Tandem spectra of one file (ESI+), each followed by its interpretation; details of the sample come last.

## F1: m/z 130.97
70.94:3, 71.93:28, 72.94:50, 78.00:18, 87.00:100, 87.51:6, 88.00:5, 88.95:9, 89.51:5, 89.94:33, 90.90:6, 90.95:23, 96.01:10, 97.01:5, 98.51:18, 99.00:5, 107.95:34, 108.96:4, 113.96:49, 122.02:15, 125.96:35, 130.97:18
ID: Probably not a sample metabolite as such: iron adduct ion, FeC2H5NO2+. This scan alone may not settle the call. (p = 0.95). tR 275 s.

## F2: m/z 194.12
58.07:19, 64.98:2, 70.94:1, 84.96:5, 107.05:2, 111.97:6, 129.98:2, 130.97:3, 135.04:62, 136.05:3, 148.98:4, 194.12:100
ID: [M]+ of C11H16NO2; best candidate, uncertain: (4-carboxyphenyl)methyl-trimethylazanium, C[N+](C)(C)Cc1ccc(C(=O)O)cc1. This scan alone may not settle the call. (p = 0.51). tR 275 s.
Possible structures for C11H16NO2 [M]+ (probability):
  (4-carboxyphenyl)methyl-trimethylazanium, C[N+](C)(C)Cc1ccc(C(=O)O)cc1 0.51
  (3-carboxyphenyl)methyl-trimethylazanium, C[N+](C)(C)Cc1cccc(C(=O)O)c1 0.06
  none of these 0.43

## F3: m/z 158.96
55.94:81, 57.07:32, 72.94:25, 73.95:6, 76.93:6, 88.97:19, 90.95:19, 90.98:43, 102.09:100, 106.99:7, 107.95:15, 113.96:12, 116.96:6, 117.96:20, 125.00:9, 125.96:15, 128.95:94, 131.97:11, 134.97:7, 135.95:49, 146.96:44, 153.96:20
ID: Likely inorganic or metal-containing ion. This scan alone may not settle the call. (p = 0.78). tR 275 s.

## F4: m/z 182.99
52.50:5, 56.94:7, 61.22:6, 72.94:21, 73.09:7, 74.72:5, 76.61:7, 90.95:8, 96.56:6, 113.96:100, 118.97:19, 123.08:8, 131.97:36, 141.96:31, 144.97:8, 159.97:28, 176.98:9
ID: Likely inorganic or metal-containing ion. This scan alone may not settle the call. (p = 0.75). tR 276 s.

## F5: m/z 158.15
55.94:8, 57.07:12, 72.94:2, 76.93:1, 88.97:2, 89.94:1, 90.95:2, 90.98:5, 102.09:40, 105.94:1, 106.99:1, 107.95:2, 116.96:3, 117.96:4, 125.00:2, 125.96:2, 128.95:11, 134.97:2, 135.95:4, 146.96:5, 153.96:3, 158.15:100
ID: Ion formula probably C9H20NO+. This scan alone may not settle the call. (p = 0.89). tR 276 s.

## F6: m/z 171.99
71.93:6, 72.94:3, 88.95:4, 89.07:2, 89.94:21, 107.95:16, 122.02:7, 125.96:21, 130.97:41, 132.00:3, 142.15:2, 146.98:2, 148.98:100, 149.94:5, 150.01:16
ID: Likely inorganic or metal-containing ion. This scan alone may not settle the call. (p = 0.78). tR 281 s.

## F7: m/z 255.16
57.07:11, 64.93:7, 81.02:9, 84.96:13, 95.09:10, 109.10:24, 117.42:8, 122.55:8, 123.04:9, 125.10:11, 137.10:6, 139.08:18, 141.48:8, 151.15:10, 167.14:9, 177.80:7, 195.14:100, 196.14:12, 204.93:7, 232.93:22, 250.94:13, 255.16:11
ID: Likely formula C14H22O4 ([M+H]+, ion C14H23O4+). This scan alone may not settle the call. (p = 0.80). tR 286 s.

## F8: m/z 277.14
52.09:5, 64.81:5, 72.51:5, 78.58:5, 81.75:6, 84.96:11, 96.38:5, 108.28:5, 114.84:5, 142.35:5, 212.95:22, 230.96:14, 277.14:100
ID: Ion formula probably C14H22NaO4+. This scan alone may not settle the call. tR 286 s.

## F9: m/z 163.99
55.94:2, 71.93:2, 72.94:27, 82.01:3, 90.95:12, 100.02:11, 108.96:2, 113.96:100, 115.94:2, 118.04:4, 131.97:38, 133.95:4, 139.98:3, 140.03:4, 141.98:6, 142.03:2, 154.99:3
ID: Likely inorganic or metal-containing ion. This scan alone may not settle the call. (p = 0.63). tR 292 s.

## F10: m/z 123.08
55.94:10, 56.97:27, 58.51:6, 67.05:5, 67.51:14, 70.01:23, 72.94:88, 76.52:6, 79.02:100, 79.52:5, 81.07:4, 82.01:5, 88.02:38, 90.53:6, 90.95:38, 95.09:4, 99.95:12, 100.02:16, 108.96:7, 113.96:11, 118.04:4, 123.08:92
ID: The ion is C8H11O+. This scan alone may not settle the call. tR 300 s.

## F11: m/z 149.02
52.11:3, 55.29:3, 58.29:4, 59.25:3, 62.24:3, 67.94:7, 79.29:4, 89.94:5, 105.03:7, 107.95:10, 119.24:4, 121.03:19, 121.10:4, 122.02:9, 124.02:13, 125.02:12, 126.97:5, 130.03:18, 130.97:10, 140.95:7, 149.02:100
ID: The ion is C8H5O3+. This scan alone may not settle the call. tR 301 s.

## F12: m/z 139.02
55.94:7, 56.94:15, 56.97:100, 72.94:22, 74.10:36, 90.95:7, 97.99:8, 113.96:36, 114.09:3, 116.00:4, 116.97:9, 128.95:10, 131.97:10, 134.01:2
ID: Likely inorganic or metal-containing ion. This scan alone may not settle the call. (p = 0.78). tR 304 s.

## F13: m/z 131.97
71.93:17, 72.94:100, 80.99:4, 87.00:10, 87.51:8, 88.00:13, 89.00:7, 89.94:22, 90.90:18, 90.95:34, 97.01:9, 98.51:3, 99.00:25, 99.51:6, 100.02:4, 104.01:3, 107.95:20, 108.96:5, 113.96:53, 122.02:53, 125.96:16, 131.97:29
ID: Likely inorganic or metal-containing ion. This scan alone may not settle the call. (p = 0.78). tR 305 s.

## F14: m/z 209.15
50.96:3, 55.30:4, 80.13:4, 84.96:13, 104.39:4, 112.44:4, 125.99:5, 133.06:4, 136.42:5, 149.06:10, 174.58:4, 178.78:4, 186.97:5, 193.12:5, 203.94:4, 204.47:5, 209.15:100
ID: Ion formula probably C13H21O2+. This scan alone may not settle the call. tR 305 s.

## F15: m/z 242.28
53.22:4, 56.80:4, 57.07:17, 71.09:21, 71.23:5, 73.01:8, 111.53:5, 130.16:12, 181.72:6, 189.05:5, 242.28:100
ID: Ion formula probably C16H36N+. This scan alone may not settle the call. (p = 0.89). tR 322 s.

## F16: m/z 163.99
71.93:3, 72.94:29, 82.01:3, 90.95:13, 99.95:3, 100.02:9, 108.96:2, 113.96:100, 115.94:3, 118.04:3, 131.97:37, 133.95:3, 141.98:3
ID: Probably not a sample metabolite as such: iron adduct ion, FeC5H6N3+. This scan alone may not settle the call. (p = 0.81). tR 322 s.

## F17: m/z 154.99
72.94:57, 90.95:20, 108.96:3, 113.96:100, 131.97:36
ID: Likely inorganic or metal-containing ion. This scan alone may not settle the call. (p = 0.50). tR 325 s.

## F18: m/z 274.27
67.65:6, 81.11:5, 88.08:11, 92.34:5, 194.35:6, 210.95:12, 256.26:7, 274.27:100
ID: Ion formula probably C16H36NO2+. This scan alone may not settle the call. tR 330 s.

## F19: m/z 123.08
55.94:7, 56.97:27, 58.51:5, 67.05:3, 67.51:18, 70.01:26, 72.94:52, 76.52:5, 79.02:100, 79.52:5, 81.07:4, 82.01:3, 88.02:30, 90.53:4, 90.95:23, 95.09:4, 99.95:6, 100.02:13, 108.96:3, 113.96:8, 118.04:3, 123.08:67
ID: Ion formula probably C8H11O+. This scan alone may not settle the call. tR 332 s.

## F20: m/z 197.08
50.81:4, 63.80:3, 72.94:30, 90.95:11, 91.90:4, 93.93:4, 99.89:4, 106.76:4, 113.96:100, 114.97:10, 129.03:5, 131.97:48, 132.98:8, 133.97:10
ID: Likely inorganic or metal-containing ion. This scan alone may not settle the call. (p = 0.78). tR 332 s.

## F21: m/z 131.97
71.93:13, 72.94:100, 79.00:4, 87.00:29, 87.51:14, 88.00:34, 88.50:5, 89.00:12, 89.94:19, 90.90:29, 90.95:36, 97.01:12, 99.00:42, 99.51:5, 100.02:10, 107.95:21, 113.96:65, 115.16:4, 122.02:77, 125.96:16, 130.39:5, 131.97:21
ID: Likely inorganic or metal-containing ion. This scan alone may not settle the call. (p = 0.78). tR 336 s.

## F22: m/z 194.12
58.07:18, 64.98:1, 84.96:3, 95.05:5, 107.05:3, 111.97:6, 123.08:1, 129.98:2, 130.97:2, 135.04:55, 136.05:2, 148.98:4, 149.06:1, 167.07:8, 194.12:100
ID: The ion is C11H16NO2+. This scan alone may not settle the call. (p = 0.96). tR 336 s.
Possible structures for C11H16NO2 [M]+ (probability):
  trimethyl-(2-oxo-2-phenoxyethyl)azanium, C[N+](C)(C)CC(=O)Oc1ccccc1 0.09
  C[N+](C)(C)CC(=O)c1ccc(O)cc1 (in silico) 0.08
  (4-carboxyphenyl)methyl-trimethylazanium, C[N+](C)(C)Cc1ccc(C(=O)O)cc1 0.05
  C[N+](C)(C)CC(=O)c1cccc(O)c1 (in silico) 0.04
  none of these 0.74

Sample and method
Acquired on: Q Exactive
Study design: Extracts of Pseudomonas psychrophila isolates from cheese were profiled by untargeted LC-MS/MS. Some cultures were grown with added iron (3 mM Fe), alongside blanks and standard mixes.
Sample: method: C18 RP, positive, Q Exactive; run type: blank
Dataset: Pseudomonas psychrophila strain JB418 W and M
